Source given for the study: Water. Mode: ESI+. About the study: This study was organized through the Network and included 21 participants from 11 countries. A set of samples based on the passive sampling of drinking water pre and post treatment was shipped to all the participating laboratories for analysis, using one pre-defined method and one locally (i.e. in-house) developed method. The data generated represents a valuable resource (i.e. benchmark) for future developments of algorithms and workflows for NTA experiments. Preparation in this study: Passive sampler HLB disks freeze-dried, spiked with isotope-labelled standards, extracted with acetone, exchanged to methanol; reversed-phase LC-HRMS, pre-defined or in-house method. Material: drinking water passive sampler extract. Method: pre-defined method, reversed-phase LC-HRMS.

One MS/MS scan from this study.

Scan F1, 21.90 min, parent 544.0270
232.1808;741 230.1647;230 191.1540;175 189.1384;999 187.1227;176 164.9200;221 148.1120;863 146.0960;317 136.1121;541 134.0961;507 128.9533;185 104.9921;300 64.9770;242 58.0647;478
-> Low-mass fragments fit 148.1120 C10H14N+, 136.1121 C9H14N+, 134.0961 C9H12N+, 58.0647 C3H8N+.
